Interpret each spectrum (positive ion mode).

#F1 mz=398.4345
strong (>30%): 310.3459 [C21H44N+ (C5H12O lost)] 328.3563 [C21H46NO+ (C5H10 lost)] 398.4346 [precursor]
medium (5-30%): 311.3542 312.3617 [C21H46N+ (C5H10O lost)] 338.3770 [C23H48N+ (C3H8O lost)]
weak (<5%): 100.1120 114.1275 198.2210 240.2681 282.3150 296.3305 354.4083 [C24H52N+ (C2H4O lost)] 356.3874
Call: Best ion formula, uncertain: C26H56NO+. A better scan would help confirm this. Confidence 0.76. tR 66.3 min.

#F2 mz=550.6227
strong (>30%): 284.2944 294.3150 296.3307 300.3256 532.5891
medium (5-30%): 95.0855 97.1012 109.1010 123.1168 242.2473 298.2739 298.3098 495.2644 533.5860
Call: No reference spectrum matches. No confident formula. Fragments with one fitting formula: 123.1168 C9H15+, 109.1010 C8H13+, 97.1012 C7H13+, 95.0855 C7H11+. tR 66.5 min.

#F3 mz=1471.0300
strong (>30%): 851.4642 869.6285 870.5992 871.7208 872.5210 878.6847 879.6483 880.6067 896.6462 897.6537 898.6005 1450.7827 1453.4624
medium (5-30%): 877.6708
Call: Best ion formula, uncertain: C81H150NO17P2+. A better scan would help confirm this. Some main peaks are unassigned, so the spectrum may be mixed. tR 65.7 min.

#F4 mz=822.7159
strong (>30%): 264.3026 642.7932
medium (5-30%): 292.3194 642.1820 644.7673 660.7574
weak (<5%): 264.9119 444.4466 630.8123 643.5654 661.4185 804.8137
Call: Ion formula C50H96NO7+; adduct and structure open. A better scan would help confirm this. Some main peaks are unassigned, so the spectrum may be mixed. tR 65.5 min.

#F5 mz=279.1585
strong (>30%): 149.0229 [C8H5O3+ (C8H18O lost)]
Call: Ion C16H23O4+, likely [M+H]+ of C16H22O4; structure open. Class: Benzene and substituted derivatives. A better scan would help confirm this. Confidence 0.92. tR 66.6 min.
Structure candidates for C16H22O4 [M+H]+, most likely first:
  0.30 Dibutyl phthalate, CCCCOC(=O)c1ccccc1C(=O)OCCCC
  0.06 Diisobutyl phthalate, CC(C)COC(=O)c1ccccc1C(=O)OCC(C)C
  0.04 MEHP, CCCCC(CC)COC(=O)c1ccccc1C(=O)O
  0.60 something else

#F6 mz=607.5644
strong (>30%): 95.0854 [C7H11+] 109.1010 [C8H13+] 607.5643 [precursor]
medium (5-30%): 97.1011 [C7H13+] 111.1166 [C8H15+] 123.1166 [C9H15+] 137.1321 [C10H17+] 267.2676 [C18H35O+]
weak (<5%): 125.1322 [C9H17+] 151.1477 [C11H19+] 165.1633 [C12H21+] 249.2568 [C18H33+] 268.2710 309.2780 [C20H37O2+]
Call: Ion formula C39H75O4+; adduct and structure open. Class: Glycerolipids. Confidence 1.00. tR 65.4 min.

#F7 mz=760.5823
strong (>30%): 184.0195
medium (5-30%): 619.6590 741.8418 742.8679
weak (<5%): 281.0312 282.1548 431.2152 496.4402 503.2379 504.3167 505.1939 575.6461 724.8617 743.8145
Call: Best ion formula, uncertain: C42H83NO8P+. Some main peaks are unassigned, so the spectrum may be mixed. tR 65.3 min.

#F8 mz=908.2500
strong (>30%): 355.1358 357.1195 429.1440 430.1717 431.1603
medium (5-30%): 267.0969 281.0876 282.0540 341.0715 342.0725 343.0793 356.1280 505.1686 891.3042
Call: Likely siloxane background ion. A better scan would help confirm this. Confidence 0.93. tR 66.3 min.

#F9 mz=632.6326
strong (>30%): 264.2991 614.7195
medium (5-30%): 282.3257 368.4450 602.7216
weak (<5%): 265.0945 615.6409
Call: Best ion formula, uncertain: C42H82NO2+. A better scan would help confirm this. Some main peaks are unassigned, so the spectrum may be mixed. tR 65.9 min.

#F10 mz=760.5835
strong (>30%): 184.0283
medium (5-30%): 741.9117 742.8210
weak (<5%): 184.8016 392.2936 448.4015 [C25H54NO5+] 503.3997 504.3578 505.2209 575.7590 619.7534 700.7616 724.8955 743.7441
Call: Best ion formula, uncertain: C42H83NO8P+. Class: Glycerophospholipids. Confidence 0.81. tR 66.3 min.

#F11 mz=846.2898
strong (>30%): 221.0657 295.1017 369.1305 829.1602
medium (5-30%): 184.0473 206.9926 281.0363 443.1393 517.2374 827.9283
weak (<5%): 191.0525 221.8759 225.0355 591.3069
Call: Likely siloxane background ion. A better scan would help confirm this. Confidence 0.93. tR 66.4 min.

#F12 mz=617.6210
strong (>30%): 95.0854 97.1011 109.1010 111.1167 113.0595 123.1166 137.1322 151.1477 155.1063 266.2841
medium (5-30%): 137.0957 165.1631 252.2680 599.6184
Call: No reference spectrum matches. Tentative formulas, best first: C42H81O2+, score 0.55. Assuming C42H81O2+: main product ions: 165.1631 C12H21+, 155.1063 C9H15O2+, 151.1477 C11H19+, 137.1322 C10H17+, 137.0957 C9H13O+, 123.1166 C9H15+, 113.0595 C6H9O2+, 111.1167 C8H15+, 109.1010 C8H13+, 97.1011 C7H13+, 95.0854 C7H11+. tR 66.7 min.

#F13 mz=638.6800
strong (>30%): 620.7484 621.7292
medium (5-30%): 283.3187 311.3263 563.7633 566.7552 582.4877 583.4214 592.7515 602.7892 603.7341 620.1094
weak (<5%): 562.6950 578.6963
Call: Best ion formula, uncertain: C42H88NO2+. A better scan would help confirm this. tR 66.9 min.

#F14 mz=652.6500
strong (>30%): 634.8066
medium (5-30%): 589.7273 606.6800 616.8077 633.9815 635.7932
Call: Likely inorganic or metal-containing ion. A better scan would help confirm this. Confidence 0.66. tR 65.8 min.

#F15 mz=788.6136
strong (>30%): 184.0115
medium (5-30%): 184.8911 603.5790 [C37H80O3P+ (C7H7NO5 lost)] 647.7207 769.8466 770.8446
weak (<5%): 504.3750 524.4521 728.8828 730.8579 771.8054
Call: Best ion formula, uncertain: C44H87NO8P+. Class: Glycerophospholipids. Confidence 0.65. tR 66.3 min.

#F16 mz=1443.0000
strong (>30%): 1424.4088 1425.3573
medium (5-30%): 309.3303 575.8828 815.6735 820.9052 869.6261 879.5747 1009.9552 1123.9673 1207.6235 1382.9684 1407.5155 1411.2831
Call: Best ion formula, uncertain: C79H146NO17P2+. Some main peaks are unassigned, so the spectrum may be mixed. tR 65.3 min.

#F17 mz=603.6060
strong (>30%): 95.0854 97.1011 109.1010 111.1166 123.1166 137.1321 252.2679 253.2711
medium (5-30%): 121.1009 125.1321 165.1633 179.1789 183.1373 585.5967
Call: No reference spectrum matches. Tentative formulas, best first: C41H79O2+, score 0.87. Assuming C41H79O2+: assigned ions: 585.5967 C41H77O+, 183.1373 C11H19O2+, 179.1789 C13H23+, 165.1633 C12H21+, 137.1321 C10H17+, 125.1321 C9H17+, 123.1166 C9H15+, 121.1009 C9H13+, 111.1166 C8H15+, 109.1010 C8H13+, 97.1011 C7H13+, 95.0854 C7H11+. Losses from the precursor: H2O to 585.5967. tR 65.7 min.

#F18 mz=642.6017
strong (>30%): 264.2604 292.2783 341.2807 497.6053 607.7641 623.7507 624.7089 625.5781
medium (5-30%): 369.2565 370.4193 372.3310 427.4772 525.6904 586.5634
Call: Best ion formula, uncertain: C39H80NO5+. tR 65.4 min.

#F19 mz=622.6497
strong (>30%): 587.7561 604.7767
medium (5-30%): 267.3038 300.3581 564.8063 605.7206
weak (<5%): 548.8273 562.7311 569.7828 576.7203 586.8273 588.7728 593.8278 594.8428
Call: Best ion formula, uncertain: C41H84NO2+. A better scan would help confirm this. tR 67.1 min.

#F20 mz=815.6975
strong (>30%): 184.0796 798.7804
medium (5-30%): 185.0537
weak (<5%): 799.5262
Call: Best ion formula, uncertain: C47H96N2O6P+. A better scan would help confirm this. Some main peaks are unassigned, so the spectrum may be mixed. tR 65.1 min.

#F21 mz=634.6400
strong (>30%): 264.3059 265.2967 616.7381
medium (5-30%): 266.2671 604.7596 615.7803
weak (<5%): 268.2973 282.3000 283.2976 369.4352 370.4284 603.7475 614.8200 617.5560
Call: Likely inorganic or metal-containing ion. A better scan would help confirm this. Confidence 0.78. tR 65.8 min.

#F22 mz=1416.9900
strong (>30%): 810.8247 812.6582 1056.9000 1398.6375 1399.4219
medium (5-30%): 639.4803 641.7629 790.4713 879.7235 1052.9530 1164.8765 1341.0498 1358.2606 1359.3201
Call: Best ion formula, uncertain: C77H144NO17P2+. A better scan would help confirm this. Some main peaks are unassigned, so the spectrum may be mixed. tR 65.2 min.

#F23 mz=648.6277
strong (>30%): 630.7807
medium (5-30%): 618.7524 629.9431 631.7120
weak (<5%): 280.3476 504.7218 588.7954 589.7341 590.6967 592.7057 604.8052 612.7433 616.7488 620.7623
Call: Ion formula C42H82NO3+; adduct and structure open. A better scan would help confirm this. tR 65.2 min.

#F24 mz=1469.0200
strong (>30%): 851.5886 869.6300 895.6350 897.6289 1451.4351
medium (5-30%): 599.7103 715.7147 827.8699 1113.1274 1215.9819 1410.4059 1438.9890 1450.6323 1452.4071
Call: Best ion formula, uncertain: C81H148NO17P2+. Some main peaks are unassigned, so the spectrum may be mixed. tR 65.6 min.

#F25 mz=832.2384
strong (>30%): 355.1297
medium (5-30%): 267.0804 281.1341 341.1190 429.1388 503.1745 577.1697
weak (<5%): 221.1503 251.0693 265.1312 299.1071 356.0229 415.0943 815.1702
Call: Likely siloxane background ion. A better scan would help confirm this. Confidence 0.93. tR 65.1 min.

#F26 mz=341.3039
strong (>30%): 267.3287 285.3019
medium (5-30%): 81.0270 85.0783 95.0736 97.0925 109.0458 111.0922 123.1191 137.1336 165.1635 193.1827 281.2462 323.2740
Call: Ion formula C21H41O3+; adduct and structure open. A better scan would help confirm this. tR 65.6 min.

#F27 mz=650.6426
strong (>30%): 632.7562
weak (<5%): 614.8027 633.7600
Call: Best ion formula, uncertain: C42H84NO3+. Some main peaks are unassigned, so the spectrum may be mixed. tR 66.1 min.

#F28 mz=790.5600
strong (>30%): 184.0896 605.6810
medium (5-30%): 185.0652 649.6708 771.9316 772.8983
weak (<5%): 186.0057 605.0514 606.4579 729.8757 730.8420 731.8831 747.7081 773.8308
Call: Ion formula C42H81NO10P+; adduct and structure open. A better scan would help confirm this. tR 66.7 min.

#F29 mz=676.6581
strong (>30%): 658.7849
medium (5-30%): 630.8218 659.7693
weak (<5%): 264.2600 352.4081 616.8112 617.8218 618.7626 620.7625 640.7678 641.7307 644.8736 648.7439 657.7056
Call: Ion formula C44H86NO3+; adduct and structure open. A better scan would help confirm this. tR 65.9 min.

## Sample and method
Sample origin: Homo sapiens
Instrument: LTQ Orbitrap Velos
Preparation in this study: MPLEx chloroform/methanol extraction of cells, lipid (organic) phase dried; LC-MS/MS lipidomics in positive mode on a C18 HSS T3 column, LTQ Orbitrap Velos.
Material: primary lung fibroblasts
Time: 24 h
Treatment: icMERS-CoV infection
Method: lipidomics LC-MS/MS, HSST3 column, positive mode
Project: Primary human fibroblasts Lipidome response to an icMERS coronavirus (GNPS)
